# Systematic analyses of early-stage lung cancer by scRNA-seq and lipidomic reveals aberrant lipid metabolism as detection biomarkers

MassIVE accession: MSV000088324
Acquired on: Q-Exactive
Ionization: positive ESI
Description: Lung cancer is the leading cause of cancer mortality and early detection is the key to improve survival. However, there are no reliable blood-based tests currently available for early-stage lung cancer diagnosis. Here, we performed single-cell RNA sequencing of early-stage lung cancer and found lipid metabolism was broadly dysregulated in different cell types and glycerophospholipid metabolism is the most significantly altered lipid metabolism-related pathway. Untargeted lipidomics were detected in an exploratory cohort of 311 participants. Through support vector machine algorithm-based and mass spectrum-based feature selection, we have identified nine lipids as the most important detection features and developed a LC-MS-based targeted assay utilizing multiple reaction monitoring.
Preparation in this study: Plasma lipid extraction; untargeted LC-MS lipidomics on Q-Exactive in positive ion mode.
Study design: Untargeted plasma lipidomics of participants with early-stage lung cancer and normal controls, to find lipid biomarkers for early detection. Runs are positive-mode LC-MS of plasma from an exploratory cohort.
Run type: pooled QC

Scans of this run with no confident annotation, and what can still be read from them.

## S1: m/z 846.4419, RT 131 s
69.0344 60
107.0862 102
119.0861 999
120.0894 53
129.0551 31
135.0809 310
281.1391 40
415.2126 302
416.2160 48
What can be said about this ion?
By mass alone: 119.0861 C9H11+, 107.0862 C8H11+. Formula: undetermined. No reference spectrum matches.

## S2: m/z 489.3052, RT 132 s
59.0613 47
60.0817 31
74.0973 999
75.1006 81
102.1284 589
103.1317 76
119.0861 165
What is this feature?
By mass alone: 119.0861 C9H11+, 102.1284 C6H16N+, 74.0973 C4H12N+. Formula: undetermined. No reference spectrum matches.

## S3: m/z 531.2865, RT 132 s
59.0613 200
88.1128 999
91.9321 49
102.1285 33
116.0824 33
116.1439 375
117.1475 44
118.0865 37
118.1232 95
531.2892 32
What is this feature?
By mass alone: 118.1232 C6H16NO+, 116.1439 C7H18N+, 88.1128 C5H14N+, 59.0613 C2H7N2+. Ranked ion formulas (unconfirmed): C32H39N2O5+, score 0.11. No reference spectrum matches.

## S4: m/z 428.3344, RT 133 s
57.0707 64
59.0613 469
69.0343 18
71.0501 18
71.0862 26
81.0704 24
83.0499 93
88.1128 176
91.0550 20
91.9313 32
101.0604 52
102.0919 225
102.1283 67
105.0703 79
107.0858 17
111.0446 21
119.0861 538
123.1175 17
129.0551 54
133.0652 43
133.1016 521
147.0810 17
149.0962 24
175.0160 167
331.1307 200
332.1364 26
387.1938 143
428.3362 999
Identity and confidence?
Tentatively CCCCCCCCCCCCN(CCOCCO)CCOCCOCCO or a related isomer (C22H47NO5, [M+Na]+). This ion alone may not settle the call.

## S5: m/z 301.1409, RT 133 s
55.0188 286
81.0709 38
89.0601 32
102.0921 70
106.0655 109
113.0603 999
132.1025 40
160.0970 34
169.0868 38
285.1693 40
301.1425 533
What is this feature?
By mass alone: 106.0655 C7H8N+, 55.0188 C3H3O+. Ranked ion formulas (unconfirmed): C13H21N2O6+, score 0.17. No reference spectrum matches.

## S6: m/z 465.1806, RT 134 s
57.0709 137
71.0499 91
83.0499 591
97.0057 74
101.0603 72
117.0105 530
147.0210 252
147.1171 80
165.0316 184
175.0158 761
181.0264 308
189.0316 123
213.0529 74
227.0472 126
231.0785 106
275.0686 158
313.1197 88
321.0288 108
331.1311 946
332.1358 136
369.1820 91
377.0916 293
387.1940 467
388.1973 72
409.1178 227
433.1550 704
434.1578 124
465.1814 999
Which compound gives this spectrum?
Mass differences fit CH4O to 433.1550, C4H8 to 409.1178. Tentative composition C20H35O8P2+. This ion alone may not settle the call.

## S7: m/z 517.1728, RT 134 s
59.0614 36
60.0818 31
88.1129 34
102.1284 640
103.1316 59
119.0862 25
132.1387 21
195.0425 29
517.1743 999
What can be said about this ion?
By mass alone: 102.1284 C6H16N+, 88.1129 C5H14N+, 59.0614 C2H7N2+. Formula: undetermined. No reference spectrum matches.

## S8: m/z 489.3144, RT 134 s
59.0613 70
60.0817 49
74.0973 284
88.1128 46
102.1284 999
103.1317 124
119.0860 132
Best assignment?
Tentative composition C29H46O4P+. This spectrum alone may not be enough to confirm it. Much of the strong signal is not assigned to this ion.

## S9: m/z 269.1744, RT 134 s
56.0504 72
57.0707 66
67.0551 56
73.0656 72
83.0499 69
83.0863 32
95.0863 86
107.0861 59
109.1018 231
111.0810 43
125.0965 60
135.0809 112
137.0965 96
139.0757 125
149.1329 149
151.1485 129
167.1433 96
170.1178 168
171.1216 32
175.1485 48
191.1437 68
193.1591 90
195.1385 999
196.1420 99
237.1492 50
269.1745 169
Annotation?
Ion C15H25O4+, likely [M+H]+ of C15H24O4; structure open.

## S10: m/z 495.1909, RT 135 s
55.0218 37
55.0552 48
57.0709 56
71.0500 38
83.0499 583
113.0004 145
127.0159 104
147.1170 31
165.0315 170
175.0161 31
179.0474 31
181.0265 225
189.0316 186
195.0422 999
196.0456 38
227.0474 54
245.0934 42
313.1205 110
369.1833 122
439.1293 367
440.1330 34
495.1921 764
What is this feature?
Mass differences fit C4H8 to 439.1293. By mass alone: 57.0709 C4H9+. Ranked ion formulas (unconfirmed): C21H37O9P2+, score 0.23. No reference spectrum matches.

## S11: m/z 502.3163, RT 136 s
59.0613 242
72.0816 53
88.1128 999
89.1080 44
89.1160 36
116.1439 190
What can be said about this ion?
By mass alone: 116.1439 C7H18N+, 88.1128 C5H14N+, 72.0816 C4H10N+, 59.0613 C2H7N2+. Formula: undetermined. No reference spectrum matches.

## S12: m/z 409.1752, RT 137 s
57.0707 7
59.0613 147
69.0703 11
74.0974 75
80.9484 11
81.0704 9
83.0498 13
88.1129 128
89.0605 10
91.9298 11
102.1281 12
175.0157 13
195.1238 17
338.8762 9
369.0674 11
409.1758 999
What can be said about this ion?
By mass alone: 102.1281 C6H16N+, 88.1129 C5H14N+, 74.0974 C4H12N+, 69.0703 C5H9+, 59.0613 C2H7N2+. Ranked ion formulas (unconfirmed): C23H25N2O5+, score 0.37. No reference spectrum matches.

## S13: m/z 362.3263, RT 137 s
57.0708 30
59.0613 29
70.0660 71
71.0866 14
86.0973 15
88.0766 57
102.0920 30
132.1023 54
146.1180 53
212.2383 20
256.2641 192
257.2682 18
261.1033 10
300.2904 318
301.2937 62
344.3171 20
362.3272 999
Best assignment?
Peaks explained: 300.2904 C18H38NO2+, 256.2641 C16H34NO+, 70.0660 C4H8N+. Tentatively CCCCCCCCCCCCN(CCOCCO)CCOCCO or a related isomer (C20H43NO4, [M+H]+). Likely class: Organonitrogen compounds.
Structure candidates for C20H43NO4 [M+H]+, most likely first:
  CCCCCCCCCCCCN(CCOCCO)CCOCCO, p=0.56
  other, p=0.44

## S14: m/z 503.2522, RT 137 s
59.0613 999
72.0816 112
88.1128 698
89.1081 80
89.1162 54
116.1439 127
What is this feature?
By mass alone: 116.1439 C7H18N+, 89.1081 C4H13N2+, 88.1128 C5H14N+, 72.0816 C4H10N+, 59.0613 C2H7N2+. Formula: undetermined. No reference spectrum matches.

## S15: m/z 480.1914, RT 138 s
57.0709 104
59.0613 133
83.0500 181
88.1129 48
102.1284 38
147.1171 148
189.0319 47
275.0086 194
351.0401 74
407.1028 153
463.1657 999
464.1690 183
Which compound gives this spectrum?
Mass differences fit NH3 to 463.1657. Main product ions: 463.1657 C20H33O8P2+, 275.0086 C6H13O8P2+. Tentative composition C20H36NO8P2+.
Structure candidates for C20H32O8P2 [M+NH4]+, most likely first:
  COP1(=O)OCC2(CO1)COP(=O)(Oc1ccc(C(C)(C)C)cc1C(C)(C)C)OC2 (in silico), p=0.11
  other, p=0.89

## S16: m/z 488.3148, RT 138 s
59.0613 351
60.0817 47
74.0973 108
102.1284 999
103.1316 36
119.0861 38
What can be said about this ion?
By mass alone: 102.1284 C6H16N+, 74.0973 C4H12N+, 59.0613 C2H7N2+. Formula: undetermined. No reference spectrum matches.

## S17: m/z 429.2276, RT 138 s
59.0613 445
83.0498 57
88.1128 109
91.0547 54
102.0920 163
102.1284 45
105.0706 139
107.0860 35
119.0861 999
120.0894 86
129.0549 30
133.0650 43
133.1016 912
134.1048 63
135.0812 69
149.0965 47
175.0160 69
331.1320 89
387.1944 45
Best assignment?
Ion C25H33O6+, likely [M+H]+ of C25H32O6; structure open. This scan alone may not settle the call.

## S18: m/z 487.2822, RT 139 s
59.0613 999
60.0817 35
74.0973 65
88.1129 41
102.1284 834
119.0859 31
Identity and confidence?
By mass alone: 102.1284 C6H16N+, 74.0973 C4H12N+, 59.0613 C2H7N2+. Ranked ion formulas (unconfirmed): C27H39N2O6+, score 0.11. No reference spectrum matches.

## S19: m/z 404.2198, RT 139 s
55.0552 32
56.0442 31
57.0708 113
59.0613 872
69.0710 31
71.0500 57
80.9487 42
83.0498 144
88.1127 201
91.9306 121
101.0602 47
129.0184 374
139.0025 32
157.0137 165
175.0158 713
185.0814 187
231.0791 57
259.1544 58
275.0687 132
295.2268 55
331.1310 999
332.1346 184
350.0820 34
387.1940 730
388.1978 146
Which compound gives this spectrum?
Mass differences fit NH3 to 387.1940. By mass alone: 88.1127 C5H14N+, 59.0613 C2H7N2+, 57.0708 C4H9+. Ranked ion formulas (unconfirmed): C21H30N3O5+, score 0.46. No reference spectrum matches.
